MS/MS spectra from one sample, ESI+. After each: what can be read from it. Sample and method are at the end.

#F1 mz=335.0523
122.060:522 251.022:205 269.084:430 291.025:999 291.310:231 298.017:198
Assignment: Tentatively Aflatoxin b1, COc1cc2c(c3oc(=O)c4c(c13)CCC4=O)C1C=COC1O2 (C17H12O6, [M+Na]+). Some main peaks are unassigned, so the spectrum may be mixed. Retention 7.6 min.

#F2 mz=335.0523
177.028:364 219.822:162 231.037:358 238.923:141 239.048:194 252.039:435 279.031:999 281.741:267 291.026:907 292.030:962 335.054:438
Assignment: Ion formula probably C17H12NaO6+. Retention 7.6 min.

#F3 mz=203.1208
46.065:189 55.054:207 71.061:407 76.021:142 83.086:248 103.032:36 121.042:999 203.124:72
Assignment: Likely formula C9H18N2OS ([M+H]+, ion C9H19N2OS+). Confidence 0.86. Retention 7.7 min.
Peaks:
  121.042 C3H9N2OS+ (loss of C6H10)
  83.086 C6H11+
  76.021 C2H6NS+
  71.061 C3H7N2+
  55.054 C4H7+
  46.065 C2H8N+

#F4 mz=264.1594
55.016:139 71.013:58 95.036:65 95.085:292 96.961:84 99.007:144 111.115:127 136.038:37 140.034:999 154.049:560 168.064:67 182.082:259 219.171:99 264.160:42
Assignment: Ion formula probably C15H22NO3+. A better scan would help confirm this. Confidence 0.69. Retention 7.5 min.
Peaks:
  264.160 C15H22NO3+ (precursor)
  168.064 C8H10NO3+ (loss of C7H12)
  154.049 C7H8NO3+
  140.034 C6H6NO3+
  99.007 C4H3O3+
  95.085 C7H11+
  71.013 C3H3O2+

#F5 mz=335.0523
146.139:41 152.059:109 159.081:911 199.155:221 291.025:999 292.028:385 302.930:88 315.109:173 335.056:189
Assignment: Tentatively Aflatoxin b1, COc1cc2c(c3oc(=O)c4c(c13)CCC4=O)C1C=COC1O2 (C17H12O6, [M+Na]+). Retention 7.7 min.

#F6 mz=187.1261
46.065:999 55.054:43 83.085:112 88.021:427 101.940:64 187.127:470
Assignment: Likely 3-cyclohexyl-1,1-dimethylthiourea, CN(C)C(=S)NC1CCCCC1 (C9H18N2S, [M+H]+). Confidence 0.79. Retention 7.6 min.
Chance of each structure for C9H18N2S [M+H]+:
  3-cyclohexyl-1,1-dimethylthiourea, CN(C)C(=S)NC1CCCCC1 (79%)
  other (21%)
Peaks:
  187.127 C9H19N2S+ (precursor)
  88.021 C3H6NS+ (loss of C6H13N)
  83.085 C6H11+ (piece *C1CCCCC1)
  55.054 C4H7+
  46.065 C2H8N+

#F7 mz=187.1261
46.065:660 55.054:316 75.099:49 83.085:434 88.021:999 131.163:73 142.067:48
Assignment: Likely 3-cyclohexyl-1,1-dimethylthiourea, CN(C)C(=S)NC1CCCCC1 (C9H18N2S, [M+H]+). Confidence 0.78. Retention 7.6 min.
Chance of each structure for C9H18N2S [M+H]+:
  3-cyclohexyl-1,1-dimethylthiourea, CN(C)C(=S)NC1CCCCC1 (78%)
  other (22%)
Peaks:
  88.021 C3H6NS+ (loss of C6H13N)
  83.085 C6H11+ (piece *C1CCCCC1)
  55.054 C4H7+
  46.065 C2H8N+

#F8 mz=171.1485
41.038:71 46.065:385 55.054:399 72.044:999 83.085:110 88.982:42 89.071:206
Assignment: Likely 3-Cyclohexyl-1,1-dimethylurea, CN(C)C(=O)NC1CCCCC1 (C9H18N2O, [M+H]+). Likely class: Organic carbonic acids and derivatives. Confidence 0.74. Retention 7.7 min.
Chance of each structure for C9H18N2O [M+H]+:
  3-Cyclohexyl-1,1-dimethylurea, CN(C)C(=O)NC1CCCCC1 (74%)
  other (26%)
Peaks:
  89.071 C3H9N2O+ (loss of C6H10)
  83.085 C6H11+ (piece *C1CCCCC1)
  72.044 C3H6NO+ (loss of C6H13N)
  55.054 C4H7+
  46.065 C2H8N+
  41.038 C3H5+

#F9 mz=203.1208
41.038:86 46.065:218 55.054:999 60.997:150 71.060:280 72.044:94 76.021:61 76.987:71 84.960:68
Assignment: Likely formula C9H18N2OS ([M+H]+, ion C9H19N2OS+). A better scan would help confirm this. Confidence 0.81. Retention 7.7 min.
Peaks:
  76.021 C2H6NS+
  72.044 C3H6NO+
  71.060 C3H7N2+
  55.054 C4H7+
  46.065 C2H8N+
  41.038 C3H5+

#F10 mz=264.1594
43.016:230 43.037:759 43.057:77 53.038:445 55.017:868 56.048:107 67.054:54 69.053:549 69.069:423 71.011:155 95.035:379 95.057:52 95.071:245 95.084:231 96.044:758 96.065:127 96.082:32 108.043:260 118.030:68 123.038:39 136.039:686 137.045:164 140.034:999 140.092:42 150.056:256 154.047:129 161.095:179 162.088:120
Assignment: Likely formula C15H21NO3 ([M+H]+, ion C15H22NO3+). Confidence 0.82. Retention 7.4 min.
Chance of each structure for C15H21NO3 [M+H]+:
  Pyridoxatin, C=CC1CC(C)CC(C)C1c1c(O)ccn(O)c1=O (43%)
  other (57%)
Peaks:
  161.095 C11H13O+
  140.034 C6H6NO3+
  136.039 C7H6NO2+
  96.044 C5H6NO+
  95.035 C5H5NO+•
  69.069 C5H9+
  67.054 C5H7+
  55.017 C3H3O+
  53.038 C4H5+

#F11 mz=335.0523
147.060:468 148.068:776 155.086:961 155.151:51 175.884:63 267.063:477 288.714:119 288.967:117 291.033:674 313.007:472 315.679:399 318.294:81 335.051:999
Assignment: Ion formula probably C17H12NaO6+. Some main peaks are unassigned, so the spectrum may be mixed. Retention 7.6 min.

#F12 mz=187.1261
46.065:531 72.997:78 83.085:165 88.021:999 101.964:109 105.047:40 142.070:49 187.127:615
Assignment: Likely 3-cyclohexyl-1,1-dimethylthiourea, CN(C)C(=S)NC1CCCCC1 (C9H18N2S, [M+H]+). Confidence 0.78. Retention 7.6 min.
Chance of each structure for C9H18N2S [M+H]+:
  3-cyclohexyl-1,1-dimethylthiourea, CN(C)C(=S)NC1CCCCC1 (78%)
  other (22%)
Peaks:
  187.127 C9H19N2S+ (precursor)
  105.047 C3H9N2S+ (loss of C6H10)
  88.021 C3H6NS+ (loss of C6H13N)
  83.085 C6H11+ (piece *C1CCCCC1)
  46.065 C2H8N+

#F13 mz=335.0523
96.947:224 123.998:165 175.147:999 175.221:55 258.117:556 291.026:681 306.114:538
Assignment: Ion formula probably C17H12NaO6+. Some main peaks are unassigned, so the spectrum may be mixed. Retention 7.7 min.

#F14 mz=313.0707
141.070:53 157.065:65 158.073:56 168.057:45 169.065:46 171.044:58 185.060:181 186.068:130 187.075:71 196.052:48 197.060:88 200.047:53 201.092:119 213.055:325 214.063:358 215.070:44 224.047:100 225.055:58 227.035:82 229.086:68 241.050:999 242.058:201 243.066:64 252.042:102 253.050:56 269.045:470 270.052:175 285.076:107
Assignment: Ion formula C17H13O6+; adduct and structure open. Retention 7.6 min.

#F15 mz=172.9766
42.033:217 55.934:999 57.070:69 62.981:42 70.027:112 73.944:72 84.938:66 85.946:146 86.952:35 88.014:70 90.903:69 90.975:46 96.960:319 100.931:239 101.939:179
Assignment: Likely inorganic or metal-containing ion. Confidence 0.80. Retention 7.4 min.

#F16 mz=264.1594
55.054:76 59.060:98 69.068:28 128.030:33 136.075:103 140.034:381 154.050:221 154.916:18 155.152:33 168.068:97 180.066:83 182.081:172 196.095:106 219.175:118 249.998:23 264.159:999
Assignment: Ion formula probably C15H22NO3+. A better scan would help confirm this. Confidence 0.69. Retention 7.4 min.
Peaks:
  264.159 C15H22NO3+ (precursor)
  182.081 C9H12NO3+ (loss of C6H10)
  180.066 C9H10NO3+ (loss of C6H12)
  154.050 C7H8NO3+
  140.034 C6H6NO3+
  136.075 C8H10NO+
  55.054 C4H7+

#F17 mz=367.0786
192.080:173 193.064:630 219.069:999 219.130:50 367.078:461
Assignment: Ion formula probably C18H16NaO7+. A better scan would help confirm this. Retention 7.5 min.

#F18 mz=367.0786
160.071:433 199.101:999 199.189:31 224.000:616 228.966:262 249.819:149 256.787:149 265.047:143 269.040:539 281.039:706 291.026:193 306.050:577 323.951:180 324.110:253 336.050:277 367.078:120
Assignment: Ion formula probably C18H16NaO7+. A better scan would help confirm this. Some main peaks are unassigned, so the spectrum may be mixed. Retention 7.4 min.

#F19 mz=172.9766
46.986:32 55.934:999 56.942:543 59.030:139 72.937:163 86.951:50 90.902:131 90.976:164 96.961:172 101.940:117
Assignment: Likely inorganic or metal-containing ion. Confidence 0.80. Retention 7.4 min.

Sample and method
Species: Aspergillus section Flavi
Instrument: Agilent Quadrupole Time-of-Flight LC/MS
This injection: material: agar culture plugs; time: 7 days; medium: Czapek yeast agar (CYA); extract: isopropanol:ethyl acetate (1:3) with 1% formic acid
Project: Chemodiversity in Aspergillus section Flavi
